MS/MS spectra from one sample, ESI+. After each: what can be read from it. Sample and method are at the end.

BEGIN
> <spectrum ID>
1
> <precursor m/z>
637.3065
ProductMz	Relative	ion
83.0489	57	C5H7O+
133.1006	24
147.1168	216	C11H15+
163.0159	48	C5H8O4P+
184.0732	57
239.0464	112	C11H12O4P+
337.0232	665	C11H15O8P2+
393.0856	475	C15H23O8P2+
469.1163	87	C21H27O8P2+
525.1786	177	C25H35O8P2+
581.2411	264	C29H43O8P2+
637.3022	1000	C33H51O8P2+ (precursor)
END
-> [M+H]+ of C33H50O8P2; best candidate, uncertain: CC(C)(C)c1ccc(OP2(=O)OCC3(CO2)COP(=O)(Oc2ccc(C(C)(C)C)cc2C(C)(C)C)OC3)c(C(C)(C)C)c1. It comes off at 16.5 min.
Possible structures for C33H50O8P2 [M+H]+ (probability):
  CC(C)(C)c1ccc(OP2(=O)OCC3(CO2)COP(=O)(Oc2ccc(C(C)(C)C)cc2C(C)(C)C)OC3)c(C(C)(C)C)c1, p=64%
  not listed, p=36%

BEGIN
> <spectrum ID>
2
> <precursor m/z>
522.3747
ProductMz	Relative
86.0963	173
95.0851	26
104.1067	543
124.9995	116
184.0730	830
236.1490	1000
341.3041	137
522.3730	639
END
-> Small ions: 104.1067 C5H14NO+, 86.0963 C5H12N+. Formula: undetermined. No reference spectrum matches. It comes off at 13.2 min.

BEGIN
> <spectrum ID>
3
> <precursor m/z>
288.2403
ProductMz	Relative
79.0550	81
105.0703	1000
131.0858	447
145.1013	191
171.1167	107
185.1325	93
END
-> Small ions: 79.0550 C6H7+. Formula: undetermined. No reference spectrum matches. It comes off at 15.8 min.

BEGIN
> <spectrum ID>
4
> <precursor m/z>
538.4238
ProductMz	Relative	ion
86.0964	175	C5H12N+
104.1067	1000	C5H14NO+
124.9994	185	C2H6O4P+
184.0729	452	C5H15NO4P+
538.4210	464	C28H61NO6P+ (precursor)
END
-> Ion C28H61NO6P+, likely [M+H]+ of C28H60NO6P; structure open. It comes off at 16.2 min.

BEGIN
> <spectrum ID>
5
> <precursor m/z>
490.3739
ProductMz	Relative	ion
73.0286	34
104.1070	1000	C5H14NO+
132.1024	202	C6H14NO2+
488.3114	62
490.3730	668	C26H52NO7+ (precursor)
END
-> [M+H]+ of C26H51NO7; probably LDGCC 16:0, CCCCCCCCCCCCCCCC(=O)OCC(O)COC(OCC[N+](C)(C)C)C(=O)[O-] or a near isomer. It comes off at 14.4 min.
Possible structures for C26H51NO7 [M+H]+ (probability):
  LDGCC 16:0, CCCCCCCCCCCCCCCC(=O)OCC(O)COC(OCC[N+](C)(C)C)C(=O)[O-], p=84%
  not listed, p=16%

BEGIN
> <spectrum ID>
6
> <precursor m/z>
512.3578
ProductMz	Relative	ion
104.1069	1000	C5H14NO+
132.1024	175	C6H14NO2+
512.3585	382	C28H50NO7+ (precursor)
END
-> [M+H]+ of C28H49NO7; a weak lead is LDGCC 18:3, CCC=CCC=CCC=CCCCCCCCC(=O)OCC(O)COC(OCC[N+](C)(C)C)C(=O)[O-] or something close to it. A better scan would help confirm this. It comes off at 12.7 min.
Possible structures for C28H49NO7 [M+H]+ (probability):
  LDGCC 18:3, CCC=CCC=CCC=CCCCCCCCC(=O)OCC(O)COC(OCC[N+](C)(C)C)C(=O)[O-], p=25%
  not listed, p=75%

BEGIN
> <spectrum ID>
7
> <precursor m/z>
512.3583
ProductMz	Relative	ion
104.1069	1000	C5H14NO+
132.1023	185	C6H14NO2+
512.3588	374	C28H50NO7+ (precursor)
END
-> [M+H]+ of C28H49NO7; a weak lead is LDGCC 18:3, CCC=CCC=CCC=CCCCCCCCC(=O)OCC(O)COC(OCC[N+](C)(C)C)C(=O)[O-] or something close to it. A better scan would help confirm this. It comes off at 12.7 min.
Possible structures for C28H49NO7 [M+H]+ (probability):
  LDGCC 18:3, CCC=CCC=CCC=CCCCCCCCC(=O)OCC(O)COC(OCC[N+](C)(C)C)C(=O)[O-], p=25%
  not listed, p=75%

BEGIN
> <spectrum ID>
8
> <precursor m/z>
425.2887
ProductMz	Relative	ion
85.0285	499	C4H5O2+
95.0866	40
425.2863	1000	C22H42NaO6+ (precursor)
END
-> Tentative composition C22H42NaO6+. Another ion of the same compound would help confirm this. It comes off at 16.0 min.

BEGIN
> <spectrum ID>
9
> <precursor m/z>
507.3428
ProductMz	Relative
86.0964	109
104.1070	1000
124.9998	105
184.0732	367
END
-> Small ions: 104.1070 C5H14NO+, 86.0964 C5H12N+. Formula: undetermined. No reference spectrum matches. It comes off at 14.7 min.

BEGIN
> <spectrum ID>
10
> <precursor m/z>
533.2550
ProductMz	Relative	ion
251.1535	16
456.2301	17
459.2514	18
471.2541	44	C32H31N4+
473.2320	17
476.2209	19
477.2636	22
486.2023	37
487.2487	58	C32H31N4O+
489.2614	22
500.2199	143	C32H28N4O2+•
505.2590	79	C32H33N4O2+
515.2432	688	C33H31N4O2+
533.2528	1000	C33H33N4O3+ (precursor)
END
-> Ion C33H33N4O3+, likely [M+H]+ of C33H32N4O3; structure open. It comes off at 16.9 min.

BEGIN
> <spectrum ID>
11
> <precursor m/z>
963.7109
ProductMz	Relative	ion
104.1066	587	C5H14NO+
105.1099	34
184.0727	52	C5H15NO4P+
482.3595	1000
483.3627	263
963.7115	400	C48H105N2O12P2+ (precursor)
END
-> Tentative composition C48H105N2O12P2+. It comes off at 13.1 min.

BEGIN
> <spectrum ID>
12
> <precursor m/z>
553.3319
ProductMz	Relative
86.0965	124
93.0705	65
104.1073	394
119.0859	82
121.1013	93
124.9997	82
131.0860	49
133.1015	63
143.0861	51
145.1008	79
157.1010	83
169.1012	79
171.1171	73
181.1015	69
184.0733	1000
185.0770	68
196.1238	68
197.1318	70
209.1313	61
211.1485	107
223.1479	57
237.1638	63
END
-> Small ions: 171.1171 C13H15+, 169.1012 C13H13+, 157.1010 C12H13+, 145.1008 C11H13+, 143.0861 C11H11+, 133.1015 C10H13+, 121.1013 C9H13+, 119.0859 C9H11+, 104.1073 C5H14NO+, 93.0705 C7H9+, 86.0965 C5H12N+. Formula: undetermined. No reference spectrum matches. It comes off at 15.5 min.

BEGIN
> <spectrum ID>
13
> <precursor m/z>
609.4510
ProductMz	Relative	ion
67.0547	33	C5H7+
81.0698	152	C6H9+
95.0858	160	C7H11+
105.0698	141	C8H9+
119.0856	181	C9H11+
123.1173	35	C9H15+
133.1014	156	C10H13+
147.1166	155	C11H15+
149.1325	86	C11H17+
161.1325	254	C12H17+
163.1476	74	C12H19+
173.1317	135	C13H17+
175.1478	178	C13H19+
184.0733	100	C9H12O4+•
199.1477	64	C15H19+
213.1624	60	C16H21+
241.1949	140	C18H25+
259.2059	204	C18H27O+
333.2422	447	C21H33O3+
335.2566	98	C21H35O3+
607.4351	55
609.4492	1000	C39H61O5+ (precursor)
END
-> Tentative composition C39H61O5+. It comes off at 17.2 min.

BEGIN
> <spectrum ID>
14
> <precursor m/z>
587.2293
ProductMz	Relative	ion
93.0699	48	C7H9+
105.0701	81	C8H9+
121.1012	184	C9H13+
133.1008	88	C10H13+
135.1165	146	C10H15+
145.1009	79	C11H13+
147.0801	88	C10H11O+
157.1008	70	C12H13+
161.0968	44
171.1161	42	C13H15+
175.1486	60	C13H19+
185.1321	35	C14H17+
197.1326	35	C15H17+
199.1487	26	C15H19+
201.1640	20	C15H21+
213.1271	31	C15H17O+
455.2219	86	C21H36NaO9+
483.2172	167	C22H36NaO10+
511.2118	144	C23H36NaO11+
527.2079	92	C23H36NaO12+
567.4185	143
587.2269	1000	C25H40NaO14+ (precursor)
END
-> Tentative composition C25H40NaO14+. A better scan would help confirm this. It comes off at 16.9 min.

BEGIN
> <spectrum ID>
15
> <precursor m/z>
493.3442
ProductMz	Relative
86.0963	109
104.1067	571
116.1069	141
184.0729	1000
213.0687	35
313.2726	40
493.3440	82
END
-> Small ions: 104.1067 C5H14NO+, 86.0963 C5H12N+. Formula: undetermined. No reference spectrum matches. It comes off at 13.0 min.

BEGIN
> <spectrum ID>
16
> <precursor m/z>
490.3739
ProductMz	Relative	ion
73.0283	34
86.0965	48	C5H12N+
104.1071	1000	C5H14NO+
105.1104	64
132.1019	270	C6H14NO2+
490.3736	637	C26H52NO7+ (precursor)
END
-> [M+H]+ of C26H51NO7; probably LDGCC 16:0, CCCCCCCCCCCCCCCC(=O)OCC(O)COC(OCC[N+](C)(C)C)C(=O)[O-] or a near isomer. It comes off at 13.7 min.
Possible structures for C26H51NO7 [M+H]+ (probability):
  LDGCC 16:0, CCCCCCCCCCCCCCCC(=O)OCC(O)COC(OCC[N+](C)(C)C)C(=O)[O-], p=84%
  not listed, p=16%

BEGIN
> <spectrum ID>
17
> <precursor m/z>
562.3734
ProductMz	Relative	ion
86.0963	40
104.1069	1000	C5H14NO+
105.1102	50
132.1017	237	C6H14NO2+
562.3730	394	C32H52NO7+ (precursor)
END
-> [M+H]+ of C32H51NO7; a weak lead is LDGCC 22:6, CCC=CCC=CCC=CCC=CCC=CCC=CCCC(=O)OCC(O)COC(OCC[N+](C)(C)C)C(=O)[O-] or something close to it. It comes off at 13.3 min.
Possible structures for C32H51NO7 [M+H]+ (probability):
  LDGCC 22:6, CCC=CCC=CCC=CCC=CCC=CCC=CCCC(=O)OCC(O)COC(OCC[N+](C)(C)C)C(=O)[O-], p=67%
  CCC=CCC=CCC=CCC=CCC=CCC=CCCC(=O)OC(CO)COC(OCC[N+](C)(C)C)C(=O)[O-] (in silico), p=3%
  not listed, p=30%

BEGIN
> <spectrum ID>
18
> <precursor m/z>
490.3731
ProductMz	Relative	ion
86.0955	50	C5H12N+
104.1064	1000	C5H14NO+
132.1010	219	C6H14NO2+
490.3718	591	C26H52NO7+ (precursor)
END
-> [M+H]+ of C26H51NO7; probably LDGCC 16:0, CCCCCCCCCCCCCCCC(=O)OCC(O)COC(OCC[N+](C)(C)C)C(=O)[O-] or a near isomer. It comes off at 13.2 min.
Possible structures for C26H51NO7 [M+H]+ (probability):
  LDGCC 16:0, CCCCCCCCCCCCCCCC(=O)OCC(O)COC(OCC[N+](C)(C)C)C(=O)[O-], p=84%
  not listed, p=16%

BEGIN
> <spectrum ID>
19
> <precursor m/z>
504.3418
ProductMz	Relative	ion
86.0961	293	C5H12N+
104.1066	969	C5H14NO+
146.9813	200	C2H5NaO4P+
361.2729	48	C23H37O3+
445.2684	334	C21H43NaO6P+
504.3408	1000	C24H52NNaO6P+ (precursor)
END
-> A weak lead: LPC O-16:0, C24H52NO6P, [M+Na]+. It comes off at 13.0 min.

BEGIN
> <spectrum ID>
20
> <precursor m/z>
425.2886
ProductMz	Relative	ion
81.0706	61	C6H9+
85.0286	237	C4H5O2+
95.0860	106	C7H11+
105.0703	65	C8H9+
121.1012	59	C9H13+
133.1012	45	C10H13+
145.1021	51
157.1021	88
197.1321	48	C15H17+
223.1473	35	C17H19+
425.2874	1000	C24H41O6+ (precursor)
END
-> Tentative composition C24H41O6+. The call may need more than this one scan. It comes off at 15.8 min.

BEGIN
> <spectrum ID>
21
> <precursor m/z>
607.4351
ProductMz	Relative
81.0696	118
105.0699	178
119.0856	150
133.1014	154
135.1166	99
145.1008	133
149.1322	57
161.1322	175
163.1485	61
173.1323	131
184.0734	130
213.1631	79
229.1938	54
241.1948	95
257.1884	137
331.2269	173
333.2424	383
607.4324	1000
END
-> Small ions: 173.1323 C13H17+, 163.1485 C12H19+, 161.1322 C12H17+, 149.1322 C11H17+, 145.1008 C11H13+, 135.1166 C10H15+, 133.1014 C10H13+, 119.0856 C9H11+, 105.0699 C8H9+, 81.0696 C6H9+. Formula candidates: C39H59O5+ 0.42. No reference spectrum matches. It comes off at 16.9 min.

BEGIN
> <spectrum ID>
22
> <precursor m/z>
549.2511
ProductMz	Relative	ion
104.1069	52	C5H14NO+
476.2190	249	C32H30NO3+
503.2437	163	C32H31N4O2+
549.2478	1000	C33H33N4O4+ (precursor)
END
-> Tentative composition C33H33N4O4+. A better scan would help confirm this. It comes off at 16.9 min.
Possible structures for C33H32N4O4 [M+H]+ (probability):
  C=Cc1c(C)c2cc3nc4c5c6nc(cc7[nH]c(cc1[nH]2)c(C)c7CC)C(C)=C6C(=O)OC5(O)C(=O)CCC4C3C, p=14%
  not listed, p=86%

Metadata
Source: Orbicella faveolata
MS platform: impact II
Preparation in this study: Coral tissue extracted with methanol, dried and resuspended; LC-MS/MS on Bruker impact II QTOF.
Run details: setting: ECA; time: Fall; health: healthy (SCTLD absent); material: coral tissue extract; treatment: amoxicillin
Study: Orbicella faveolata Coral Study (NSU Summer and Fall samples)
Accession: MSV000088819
